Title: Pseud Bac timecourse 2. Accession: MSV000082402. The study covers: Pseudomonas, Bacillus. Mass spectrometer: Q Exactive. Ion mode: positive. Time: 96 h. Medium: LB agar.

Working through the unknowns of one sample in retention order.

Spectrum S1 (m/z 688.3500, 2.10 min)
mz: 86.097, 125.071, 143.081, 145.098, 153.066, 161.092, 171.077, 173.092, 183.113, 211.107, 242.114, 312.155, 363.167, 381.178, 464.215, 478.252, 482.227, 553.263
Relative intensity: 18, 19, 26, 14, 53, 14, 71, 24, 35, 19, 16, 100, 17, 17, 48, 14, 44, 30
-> Small ions: 173.092 C7H13N2O3+, 171.077 C7H11N2O3+, 161.092 C6H13N2O3+, 153.066 C7H9N2O2+, 145.098 C6H13N2O2+, 143.081 C6H11N2O2+, 125.071 C6H9N2O+, 86.097 C5H12N+. Possible markers: 86.097 (leucine or isoleucine immonium).

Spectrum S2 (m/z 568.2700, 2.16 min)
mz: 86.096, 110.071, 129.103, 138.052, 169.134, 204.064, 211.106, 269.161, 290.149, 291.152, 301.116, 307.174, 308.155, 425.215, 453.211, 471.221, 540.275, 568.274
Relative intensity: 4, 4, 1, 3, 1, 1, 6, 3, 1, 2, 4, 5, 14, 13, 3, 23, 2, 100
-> Small ions: 129.103 C6H13N2O+, 110.071 C5H8N3+, 86.096 C5H12N+. Possible markers: 110.071 (histidine immonium), 86.096 (leucine or isoleucine immonium).

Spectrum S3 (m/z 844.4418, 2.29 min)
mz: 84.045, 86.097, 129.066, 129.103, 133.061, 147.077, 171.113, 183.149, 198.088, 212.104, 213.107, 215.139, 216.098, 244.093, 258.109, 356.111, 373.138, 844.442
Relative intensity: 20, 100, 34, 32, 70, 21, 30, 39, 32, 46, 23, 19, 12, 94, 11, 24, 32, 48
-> Small ions: 171.113 C8H15N2O2+, 129.103 C6H13N2O+, 129.066 C5H9N2O2+, 86.097 C5H12N+, 84.045 C4H6NO+. Possible markers: 86.097 (leucine or isoleucine immonium), 84.045 (glutamate or glutamine fragment).

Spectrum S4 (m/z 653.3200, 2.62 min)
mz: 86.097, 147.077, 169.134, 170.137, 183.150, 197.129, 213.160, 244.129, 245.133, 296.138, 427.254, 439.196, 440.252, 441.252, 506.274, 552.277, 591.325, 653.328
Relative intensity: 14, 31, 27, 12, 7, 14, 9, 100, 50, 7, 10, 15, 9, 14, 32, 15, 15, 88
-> Small ions: 169.134 C9H17N2O+, 147.077 C5H11N2O3+, 86.097 C5H12N+.

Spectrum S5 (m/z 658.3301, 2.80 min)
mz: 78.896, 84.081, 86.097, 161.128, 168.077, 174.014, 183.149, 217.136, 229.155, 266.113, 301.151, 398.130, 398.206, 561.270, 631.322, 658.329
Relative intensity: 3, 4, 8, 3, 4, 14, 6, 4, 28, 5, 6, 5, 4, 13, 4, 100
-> Small ions: 161.128 C7H17N2O2+, 86.097 C5H12N+, 84.081 C5H10N+. Possible markers: 86.097 (leucine or isoleucine immonium).

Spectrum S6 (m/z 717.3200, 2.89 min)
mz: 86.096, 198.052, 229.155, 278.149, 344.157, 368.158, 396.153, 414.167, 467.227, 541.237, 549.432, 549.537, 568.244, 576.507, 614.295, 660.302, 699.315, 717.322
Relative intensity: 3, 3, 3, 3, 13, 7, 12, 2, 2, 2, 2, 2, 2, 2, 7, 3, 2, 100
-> Tentative composition C35H46N6NaO9+. Another ion of the same compound would help confirm this.

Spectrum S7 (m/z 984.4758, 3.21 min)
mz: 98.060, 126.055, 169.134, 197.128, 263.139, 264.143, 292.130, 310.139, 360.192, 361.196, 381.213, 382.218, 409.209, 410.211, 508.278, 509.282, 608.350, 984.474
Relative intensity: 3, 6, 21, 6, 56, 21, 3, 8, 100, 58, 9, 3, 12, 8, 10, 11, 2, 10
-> Tentative composition C48H67N9NaO12+. A better scan would help confirm this.

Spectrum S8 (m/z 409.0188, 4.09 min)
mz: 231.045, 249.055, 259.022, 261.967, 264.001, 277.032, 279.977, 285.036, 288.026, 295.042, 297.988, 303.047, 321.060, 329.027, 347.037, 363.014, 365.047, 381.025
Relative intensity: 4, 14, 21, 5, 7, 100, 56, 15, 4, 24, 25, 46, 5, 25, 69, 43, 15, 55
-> Mass differences fit CO to 381.025, CH2O2 to 363.014, C5H7NO3 to 279.977.
